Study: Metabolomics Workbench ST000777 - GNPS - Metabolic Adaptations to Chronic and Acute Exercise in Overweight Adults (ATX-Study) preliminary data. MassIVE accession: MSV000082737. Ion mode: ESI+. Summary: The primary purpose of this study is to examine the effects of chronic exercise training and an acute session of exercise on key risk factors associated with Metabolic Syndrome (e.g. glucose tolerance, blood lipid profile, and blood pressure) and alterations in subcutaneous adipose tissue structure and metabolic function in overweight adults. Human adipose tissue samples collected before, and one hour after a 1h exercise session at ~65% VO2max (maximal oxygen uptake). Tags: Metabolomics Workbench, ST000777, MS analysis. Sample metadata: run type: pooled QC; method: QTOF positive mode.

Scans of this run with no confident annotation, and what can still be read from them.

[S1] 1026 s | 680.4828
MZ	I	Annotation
439.200	30
495.265	226	C30H40O4P+
551.327	179	C34H48O4P+
607.392	331	C38H56O4P+ (C4H11N lost)
663.454	1000	C42H64O4P+ (NH3 lost)
680.483	191	C42H67NO4P+ (precursor)
[M+NH4]+ of C42H63O4P; probably Tris(2,4-di-tert-butylphenyl)phosphate, CC(C)(C)c1ccc(OP(=O)(Oc2ccc(C(C)(C)C)cc2C(C)(C)C)Oc2ccc(C(C)(C)C)cc2C(C)(C)C)c(C(C)(C)C)c1 or a near isomer. Class: Organic phosphoric acids and derivatives. Confidence 0.78.
Possible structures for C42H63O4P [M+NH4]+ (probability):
36% Tris(2,4-di-tert-butylphenyl)phosphate, CC(C)(C)c1ccc(OP(=O)(Oc2ccc(C(C)(C)C)cc2C(C)(C)C)Oc2ccc(C(C)(C)C)cc2C(C)(C)C)c(C(C)(C)C)c1
4% tris(3,5-ditert-butylphenyl) phosphate, CC(C)(C)c1cc(OP(=O)(Oc2cc(C(C)(C)C)cc(C(C)(C)C)c2)Oc2cc(C(C)(C)C)cc(C(C)(C)C)c2)cc(C(C)(C)C)c1
60% other

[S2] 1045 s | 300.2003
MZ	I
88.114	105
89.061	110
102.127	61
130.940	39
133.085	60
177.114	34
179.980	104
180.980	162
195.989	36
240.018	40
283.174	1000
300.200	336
Precursor loses NH3 to 283.174. By mass alone: 102.127 C6H16N+. Formula: undetermined. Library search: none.

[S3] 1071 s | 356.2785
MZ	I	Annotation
73.029	121	C3H5O2+
73.039	44
88.110	32
89.067	48
121.068	87
133.086	105
135.115	20
177.115	91	C11H15NO+•
227.127	884	C12H19O4+
235.910	26
253.143	45
283.168	143
283.179	119
311.172	120
339.246	125
356.281	1000	C20H38NO4+ (precursor)
Tentatively CC(C)(C)CC(C)(C)c1ccc(OCCOCCOCCO)cc1 or a related isomer (C20H34O4, [M+NH4]+). Confidence 0.52.
Possible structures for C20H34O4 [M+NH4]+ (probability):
39% CC(C)(C)CC(C)(C)c1ccc(OCCOCCOCCO)cc1
61% other

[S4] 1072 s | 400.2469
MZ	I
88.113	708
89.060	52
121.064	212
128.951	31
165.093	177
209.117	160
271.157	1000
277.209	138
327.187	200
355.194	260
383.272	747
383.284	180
By mass alone: 89.060 C4H9O2+, 88.113 C5H14N+. Formula: undetermined. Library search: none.

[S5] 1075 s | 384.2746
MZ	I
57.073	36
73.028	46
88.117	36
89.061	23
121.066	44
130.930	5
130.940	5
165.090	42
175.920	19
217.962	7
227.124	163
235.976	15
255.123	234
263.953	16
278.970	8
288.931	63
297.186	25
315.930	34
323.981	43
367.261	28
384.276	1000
By mass alone: 121.066 C8H9O+, 73.028 C3H5O2+. Formula: undetermined. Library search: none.

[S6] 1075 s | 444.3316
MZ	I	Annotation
121.066	29	C8H9O+
133.087	22
147.085	18
165.091	31	C10H13O2+
175.918	51
209.122	19
217.964	25
261.965	23
279.960	48
315.183	291
323.934	26
339.985	36
383.968	66
384.014	66
384.039	19
399.218	38
427.306	662	C24H43O6+ (NH3 lost)
444.333	1000	C24H46NO6+ (precursor)
Tentatively CC(C)(C)CC(C)(C)c1ccc(OCCOCCOCCOCCOCCO)cc1 (C24H42O6, [M+NH4]+). This scan alone may not settle the call. Confidence 0.64.
Possible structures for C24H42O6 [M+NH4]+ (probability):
64% CC(C)(C)CC(C)(C)c1ccc(OCCOCCOCCOCCOCCO)cc1
36% other

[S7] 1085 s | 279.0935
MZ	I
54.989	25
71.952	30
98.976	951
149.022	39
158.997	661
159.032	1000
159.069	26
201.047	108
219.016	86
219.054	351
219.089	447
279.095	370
Likely metal adduct ion. Confidence 0.62.

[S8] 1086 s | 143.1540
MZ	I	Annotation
59.063	88
59.083	7
60.081	5
82.999	23
83.047	14
84.082	69	C5H10N+ (C3H9N lost)
101.107	161	C5H13N2+ (C3H6 lost)
102.090	9
143.154	1000	C8H19N2+ (precursor)
Ion C8H19N2+, likely [M+H]+ of C8H18N2; structure open. Confidence 0.86.
Possible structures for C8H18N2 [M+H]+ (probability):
6% N,N'-di(propan-2-yl)ethene-1,2-diamine, CC(C)NC=CNC(C)C
6% N,N'-di(propan-2-yl)ethanimidamide, CC(=NC(C)C)NC(C)C
88% other

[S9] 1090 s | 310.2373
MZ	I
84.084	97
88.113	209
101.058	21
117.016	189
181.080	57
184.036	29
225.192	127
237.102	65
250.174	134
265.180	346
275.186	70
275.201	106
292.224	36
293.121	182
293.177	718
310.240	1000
Best ion formula, uncertain: C18H32NO3+.

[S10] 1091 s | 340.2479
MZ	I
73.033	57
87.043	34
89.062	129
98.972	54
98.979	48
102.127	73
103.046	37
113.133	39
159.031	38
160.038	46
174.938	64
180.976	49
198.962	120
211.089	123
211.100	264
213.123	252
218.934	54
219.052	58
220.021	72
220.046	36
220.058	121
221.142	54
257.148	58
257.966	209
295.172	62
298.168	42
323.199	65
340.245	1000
By mass alone: 113.133 C8H17+, 102.127 C6H16N+. Formula: undetermined. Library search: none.

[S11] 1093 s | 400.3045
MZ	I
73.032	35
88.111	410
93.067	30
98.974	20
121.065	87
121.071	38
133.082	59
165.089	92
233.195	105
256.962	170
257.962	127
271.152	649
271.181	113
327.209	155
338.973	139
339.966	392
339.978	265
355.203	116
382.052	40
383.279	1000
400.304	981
Precursor loses NH3 to 383.279. By mass alone: 88.111 C5H14N+. Formula: undetermined. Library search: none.

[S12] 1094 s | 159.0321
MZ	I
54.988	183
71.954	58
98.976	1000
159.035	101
Likely inorganic or metal-containing ion. Confidence 0.80.

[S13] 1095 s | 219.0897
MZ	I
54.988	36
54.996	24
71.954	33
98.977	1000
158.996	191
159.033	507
Likely metal adduct ion. Confidence 0.71.

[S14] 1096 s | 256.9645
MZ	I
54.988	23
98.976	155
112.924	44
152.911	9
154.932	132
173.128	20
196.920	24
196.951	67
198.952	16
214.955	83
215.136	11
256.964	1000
Likely inorganic or metal-containing ion. Confidence 0.80.

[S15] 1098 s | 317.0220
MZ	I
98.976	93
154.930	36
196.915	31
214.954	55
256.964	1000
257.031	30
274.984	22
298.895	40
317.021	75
Likely inorganic or metal-containing ion. Confidence 0.80.

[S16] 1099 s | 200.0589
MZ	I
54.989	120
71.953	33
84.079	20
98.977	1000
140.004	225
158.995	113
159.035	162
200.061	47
Reads as calcium adduct ion (CaC7H14NO3+). Confidence 0.58.

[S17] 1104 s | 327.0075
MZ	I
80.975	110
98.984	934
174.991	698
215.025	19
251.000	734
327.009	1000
Best ion formula, uncertain: C9H19Cl3O4P+.

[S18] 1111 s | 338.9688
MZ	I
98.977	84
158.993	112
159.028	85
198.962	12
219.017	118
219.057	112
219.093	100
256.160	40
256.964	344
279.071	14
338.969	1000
Likely inorganic or metal-containing ion. This scan alone may not settle the call. Confidence 0.70.

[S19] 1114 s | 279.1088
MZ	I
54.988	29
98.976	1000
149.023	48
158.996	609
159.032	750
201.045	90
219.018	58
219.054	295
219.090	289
Likely metal adduct ion. Confidence 0.79.
